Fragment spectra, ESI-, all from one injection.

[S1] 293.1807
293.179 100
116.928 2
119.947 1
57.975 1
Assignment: Ion formula C14H29O4S-; adduct and structure open. This scan alone may not settle the call. CE 15.

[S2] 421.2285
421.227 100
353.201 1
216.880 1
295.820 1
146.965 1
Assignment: Ion formula C20H37O7S-; adduct and structure open. This scan alone may not settle the call. CE 10.

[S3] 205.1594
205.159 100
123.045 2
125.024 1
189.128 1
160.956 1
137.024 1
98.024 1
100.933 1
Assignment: Ion formula probably C14H21O-. CE 30.

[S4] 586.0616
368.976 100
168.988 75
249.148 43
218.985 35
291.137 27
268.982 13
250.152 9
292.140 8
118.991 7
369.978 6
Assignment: Reads as inorganic or metal-containing ion. (p = 0.80). CE 25.

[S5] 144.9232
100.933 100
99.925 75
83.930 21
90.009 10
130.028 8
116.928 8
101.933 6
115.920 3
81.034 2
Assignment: Reads as inorganic or metal-containing ion. (p = 0.80). CE 50.

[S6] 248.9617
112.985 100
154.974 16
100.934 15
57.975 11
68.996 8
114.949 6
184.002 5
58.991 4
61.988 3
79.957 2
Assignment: Reads as inorganic or metal-containing ion. (p = 0.80). CE 30.

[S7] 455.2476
455.247 100 precursor
96.959 4 HO4S-
136.893 2
187.006 1 C7H7O4S-
230.012 1
182.899 1
397.205 1 C21H33O5S- (C3H6O lost)
Assignment: Ion formula probably C24H39O6S-. (p = 0.65). CE 30.
Candidates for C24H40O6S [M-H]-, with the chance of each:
SLCA - Sulfolithocholic acid, CC(CCC(=O)O)C1CCC2C3CCC4CC(OS(=O)(=O)O)CCC4(C)C3CCC12C 0.44
something else 0.56

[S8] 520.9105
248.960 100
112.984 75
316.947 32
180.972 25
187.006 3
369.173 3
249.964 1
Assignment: Reads as inorganic or metal-containing ion. (p = 0.80). CE 20.

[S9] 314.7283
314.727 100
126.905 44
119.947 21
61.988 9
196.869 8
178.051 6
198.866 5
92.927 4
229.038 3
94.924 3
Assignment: Reads as inorganic or metal-containing ion. (p = 0.80). CE 30.

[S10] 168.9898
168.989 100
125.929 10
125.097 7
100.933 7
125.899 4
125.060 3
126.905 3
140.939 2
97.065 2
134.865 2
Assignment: Reads as inorganic or metal-containing ion. (p = 0.80). CE 15.

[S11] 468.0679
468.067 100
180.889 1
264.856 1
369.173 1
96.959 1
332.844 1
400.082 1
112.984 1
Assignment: Reads as inorganic or metal-containing ion. (p = 0.80). CE 20.

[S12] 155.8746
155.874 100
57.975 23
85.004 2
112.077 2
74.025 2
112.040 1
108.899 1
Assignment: Reads as inorganic or metal-containing ion. (p = 0.80). CE 15.

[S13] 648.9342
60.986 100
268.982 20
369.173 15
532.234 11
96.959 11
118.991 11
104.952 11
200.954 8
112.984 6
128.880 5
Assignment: Reads as inorganic or metal-containing ion. This scan alone may not settle the call. (p = 0.76). CE 50.

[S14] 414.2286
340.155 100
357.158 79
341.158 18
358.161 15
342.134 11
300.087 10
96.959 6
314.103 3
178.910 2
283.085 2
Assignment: Candidate ion formulas, none certain: C17H37NO8P- (score 0.29, explains 92%). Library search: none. CE 50.

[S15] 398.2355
398.234 100 precursor
324.161 3 C20H22NO3- (C4H10O lost)
380.224 2 C24H30NO3- (H2O lost)
342.171 1 C20H24NO4- (C4H8 lost)
61.988 1
338.177 1 C21H24NO3- (C3H8O lost)
119.947 1
196.869 1
104.929 1
148.919 1
Assignment: Ion formula probably C24H32NO4-. (p = 0.88). CE 40.

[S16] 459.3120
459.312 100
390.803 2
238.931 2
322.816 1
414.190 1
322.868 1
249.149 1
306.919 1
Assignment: Ion formula probably C28H43O5-. CE 10.

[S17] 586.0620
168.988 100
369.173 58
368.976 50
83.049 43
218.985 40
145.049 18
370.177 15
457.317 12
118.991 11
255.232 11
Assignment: Reads as inorganic or metal-containing ion. (p = 0.80). CE 30.

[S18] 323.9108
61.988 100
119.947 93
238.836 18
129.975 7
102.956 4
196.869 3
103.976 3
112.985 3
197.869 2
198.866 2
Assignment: Reads as inorganic or metal-containing ion. (p = 0.80). CE 40.

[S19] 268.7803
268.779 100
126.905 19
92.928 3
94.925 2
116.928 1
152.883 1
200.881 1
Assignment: Reads as inorganic or metal-containing ion. (p = 0.80). CE 20.

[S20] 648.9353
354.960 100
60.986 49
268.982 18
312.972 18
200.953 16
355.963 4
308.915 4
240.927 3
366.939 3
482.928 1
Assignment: Reads as inorganic or metal-containing ion. (p = 0.80). CE 20.

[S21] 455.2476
96.959 100 HO4S-
455.247 32 precursor
136.893 4
79.956 2
150.055 2
126.904 2
187.006 1
Assignment: [M-H]- of C24H40O6S; a weak lead is SLCA - Sulfolithocholic acid, CC(CCC(=O)O)C1CCC2C3CCC4CC(OS(=O)(=O)O)CCC4(C)C3CCC12C or something close to it. (p = 0.55). CE 50.
Candidates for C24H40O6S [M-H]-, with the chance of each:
SLCA - Sulfolithocholic acid, CC(CCC(=O)O)C1CCC2C3CCC4CC(OS(=O)(=O)O)CCC4(C)C3CCC12C 0.32
something else 0.68

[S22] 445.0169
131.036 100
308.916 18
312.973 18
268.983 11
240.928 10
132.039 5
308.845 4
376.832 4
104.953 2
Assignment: Neutral losses: C5H8O4 to 312.973, C6H8O6 to 268.983. No confident formula. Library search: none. CE 10.

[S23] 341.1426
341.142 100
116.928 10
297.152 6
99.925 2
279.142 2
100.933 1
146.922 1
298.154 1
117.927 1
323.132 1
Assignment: Neutral losses: H2O to 323.132, CO2 to 297.152. No confident formula. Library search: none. CE 20.

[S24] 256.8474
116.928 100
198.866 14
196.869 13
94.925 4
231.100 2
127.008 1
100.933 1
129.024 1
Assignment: Reads as inorganic or metal-containing ion. (p = 0.80). CE 20.

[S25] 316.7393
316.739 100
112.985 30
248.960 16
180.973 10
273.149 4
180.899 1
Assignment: Reads as inorganic or metal-containing ion. (p = 0.80). CE 10.

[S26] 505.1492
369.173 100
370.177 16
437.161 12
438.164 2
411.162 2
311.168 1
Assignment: Candidate ion formulas, none certain: C20H29N2O11S- (score 0.13, explains 100%). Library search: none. CE 30.

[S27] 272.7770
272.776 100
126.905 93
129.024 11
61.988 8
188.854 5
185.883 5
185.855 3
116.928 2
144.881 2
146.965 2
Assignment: Reads as inorganic or metal-containing ion. (p = 0.80). CE 30.

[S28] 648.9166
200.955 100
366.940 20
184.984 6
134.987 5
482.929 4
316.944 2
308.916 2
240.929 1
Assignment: Reads as inorganic or metal-containing ion. (p = 0.80). CE 20.

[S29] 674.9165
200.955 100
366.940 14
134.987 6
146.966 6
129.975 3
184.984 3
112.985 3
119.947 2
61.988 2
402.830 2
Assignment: Reads as inorganic or metal-containing ion. (p = 0.80). CE 20.

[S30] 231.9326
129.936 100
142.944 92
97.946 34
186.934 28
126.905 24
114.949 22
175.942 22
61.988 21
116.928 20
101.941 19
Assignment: Reads as inorganic or metal-containing ion. (p = 0.80). CE 30.

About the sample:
Study organism: Homo sapiens
Study: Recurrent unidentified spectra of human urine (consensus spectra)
